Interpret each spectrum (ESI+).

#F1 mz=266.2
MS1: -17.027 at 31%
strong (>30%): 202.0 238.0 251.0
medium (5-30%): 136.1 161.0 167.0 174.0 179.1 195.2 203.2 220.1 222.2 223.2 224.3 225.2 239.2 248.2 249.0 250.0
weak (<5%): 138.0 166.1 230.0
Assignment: Tentative composition C13H32NO4+. This spectrum alone may not be enough to confirm it. Observed at 867 s. CE 35.

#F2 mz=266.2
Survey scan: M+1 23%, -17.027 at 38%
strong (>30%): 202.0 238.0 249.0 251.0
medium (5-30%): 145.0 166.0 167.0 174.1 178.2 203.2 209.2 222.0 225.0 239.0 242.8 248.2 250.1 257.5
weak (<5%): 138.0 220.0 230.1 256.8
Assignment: Tentative composition C13H32NO4+. This spectrum alone may not be enough to confirm it. Observed at 840 s. CE 35.

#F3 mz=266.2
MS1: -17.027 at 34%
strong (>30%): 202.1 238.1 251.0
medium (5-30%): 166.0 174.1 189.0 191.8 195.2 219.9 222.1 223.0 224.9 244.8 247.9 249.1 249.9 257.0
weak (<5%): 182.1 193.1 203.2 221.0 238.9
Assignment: Tentative composition C13H32NO4+. This spectrum alone may not be enough to confirm it. Observed at 774 s. CE 35.

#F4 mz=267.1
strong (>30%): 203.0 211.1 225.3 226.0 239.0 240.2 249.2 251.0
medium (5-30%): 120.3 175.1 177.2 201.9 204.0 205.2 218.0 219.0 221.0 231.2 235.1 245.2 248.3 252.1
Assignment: Tentative composition C12H15N2O5+. This spectrum alone may not be enough to confirm it. Observed at 849 s. CE 35.

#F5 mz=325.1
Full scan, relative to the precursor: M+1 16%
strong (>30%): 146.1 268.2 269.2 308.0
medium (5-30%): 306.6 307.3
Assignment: Tentative composition C15H21N2O6+. This spectrum alone may not be enough to confirm it. Observed at 802 s. CE 35.

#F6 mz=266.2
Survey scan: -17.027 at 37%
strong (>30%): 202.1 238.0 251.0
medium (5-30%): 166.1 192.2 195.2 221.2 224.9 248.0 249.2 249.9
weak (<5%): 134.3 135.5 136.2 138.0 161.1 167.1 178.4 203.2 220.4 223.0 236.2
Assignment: Tentative composition C13H32NO4+. This spectrum alone may not be enough to confirm it. Observed at 850 s. CE 35.

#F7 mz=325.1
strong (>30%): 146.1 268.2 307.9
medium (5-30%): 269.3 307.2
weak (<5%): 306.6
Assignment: Tentative composition C15H21N2O6+. This spectrum alone may not be enough to confirm it. Observed at 798 s. CE 35.

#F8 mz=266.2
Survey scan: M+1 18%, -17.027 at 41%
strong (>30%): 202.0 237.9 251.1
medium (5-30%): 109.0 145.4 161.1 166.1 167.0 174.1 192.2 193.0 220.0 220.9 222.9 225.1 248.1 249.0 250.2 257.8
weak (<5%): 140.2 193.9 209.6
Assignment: Tentative composition C13H32NO4+. This spectrum alone may not be enough to confirm it. Observed at 853 s. CE 35.

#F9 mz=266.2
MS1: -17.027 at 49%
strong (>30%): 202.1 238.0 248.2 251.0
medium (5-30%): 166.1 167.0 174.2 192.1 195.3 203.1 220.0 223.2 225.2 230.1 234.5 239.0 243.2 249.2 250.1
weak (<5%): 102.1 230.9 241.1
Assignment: Tentative composition C13H32NO4+. This spectrum alone may not be enough to confirm it. Observed at 808 s. CE 35.

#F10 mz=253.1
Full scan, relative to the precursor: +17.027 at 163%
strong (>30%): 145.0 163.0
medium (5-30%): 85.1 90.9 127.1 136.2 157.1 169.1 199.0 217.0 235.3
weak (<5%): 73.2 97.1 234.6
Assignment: Tentative composition C10H21O7+. This spectrum alone may not be enough to confirm it. Observed at 769 s. CE 35.

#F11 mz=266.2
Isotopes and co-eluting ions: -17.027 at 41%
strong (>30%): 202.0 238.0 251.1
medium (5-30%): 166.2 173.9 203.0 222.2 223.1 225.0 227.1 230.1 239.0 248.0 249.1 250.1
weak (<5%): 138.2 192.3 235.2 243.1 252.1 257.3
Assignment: Tentative composition C13H32NO4+. This spectrum alone may not be enough to confirm it. Observed at 847 s. CE 35.

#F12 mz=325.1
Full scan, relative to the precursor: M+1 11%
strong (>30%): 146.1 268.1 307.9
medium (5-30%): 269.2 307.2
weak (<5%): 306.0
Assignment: Tentative composition C15H21N2O6+. This spectrum alone may not be enough to confirm it. Observed at 807 s. CE 35.

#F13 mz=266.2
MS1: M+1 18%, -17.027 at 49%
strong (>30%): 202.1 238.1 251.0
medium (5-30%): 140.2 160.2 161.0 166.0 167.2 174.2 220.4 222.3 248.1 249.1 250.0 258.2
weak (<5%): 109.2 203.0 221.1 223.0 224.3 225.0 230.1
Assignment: Tentative composition C13H32NO4+. This spectrum alone may not be enough to confirm it. Observed at 861 s. CE 35.

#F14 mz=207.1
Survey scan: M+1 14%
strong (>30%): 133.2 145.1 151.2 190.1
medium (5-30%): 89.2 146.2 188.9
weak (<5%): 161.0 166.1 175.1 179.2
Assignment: Tentative composition C11H15N2O2+. This spectrum alone may not be enough to confirm it. Observed at 877 s. CE 35.

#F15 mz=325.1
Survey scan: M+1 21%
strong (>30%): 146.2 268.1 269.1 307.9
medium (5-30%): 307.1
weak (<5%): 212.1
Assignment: Tentative composition C15H21N2O6+. This spectrum alone may not be enough to confirm it. Observed at 796 s. CE 35.

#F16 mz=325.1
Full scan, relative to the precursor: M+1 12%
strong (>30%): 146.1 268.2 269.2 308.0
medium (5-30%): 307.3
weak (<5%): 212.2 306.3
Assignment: Tentative composition C15H21N2O6+. This spectrum alone may not be enough to confirm it. Observed at 805 s. CE 35.

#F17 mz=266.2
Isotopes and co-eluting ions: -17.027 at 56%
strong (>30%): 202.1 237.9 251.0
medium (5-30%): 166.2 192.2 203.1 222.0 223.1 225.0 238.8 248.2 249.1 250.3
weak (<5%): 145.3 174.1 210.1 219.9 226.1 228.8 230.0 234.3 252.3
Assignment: Tentative composition C13H32NO4+. This spectrum alone may not be enough to confirm it. Observed at 804 s. CE 35.

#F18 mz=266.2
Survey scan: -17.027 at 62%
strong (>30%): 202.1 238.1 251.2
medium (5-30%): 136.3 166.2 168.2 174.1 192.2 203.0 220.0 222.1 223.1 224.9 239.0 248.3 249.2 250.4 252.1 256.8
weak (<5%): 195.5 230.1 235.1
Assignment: Tentative composition C13H32NO4+. This spectrum alone may not be enough to confirm it. Observed at 844 s. CE 35.

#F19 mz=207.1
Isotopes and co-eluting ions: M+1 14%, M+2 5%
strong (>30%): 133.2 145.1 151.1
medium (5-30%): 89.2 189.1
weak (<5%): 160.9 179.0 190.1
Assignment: Tentative composition C11H15N2O2+. This spectrum alone may not be enough to confirm it. Observed at 887 s. CE 35.

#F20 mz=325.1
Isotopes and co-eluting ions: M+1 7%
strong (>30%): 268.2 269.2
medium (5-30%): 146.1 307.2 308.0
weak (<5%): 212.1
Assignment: Tentative composition C15H21N2O6+. This spectrum alone may not be enough to confirm it. Observed at 830 s. CE 35.

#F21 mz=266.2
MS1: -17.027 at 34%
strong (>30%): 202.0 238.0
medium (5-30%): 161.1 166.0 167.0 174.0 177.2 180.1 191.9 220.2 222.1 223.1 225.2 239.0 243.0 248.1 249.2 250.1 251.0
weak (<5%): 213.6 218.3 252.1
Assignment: Tentative composition C13H32NO4+. This spectrum alone may not be enough to confirm it. Observed at 789 s. CE 35.

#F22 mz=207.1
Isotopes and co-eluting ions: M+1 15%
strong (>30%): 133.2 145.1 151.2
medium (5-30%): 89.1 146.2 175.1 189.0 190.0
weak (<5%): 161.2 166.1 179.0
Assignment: Tentative composition C11H15N2O2+. This spectrum alone may not be enough to confirm it. Observed at 880 s. CE 35.
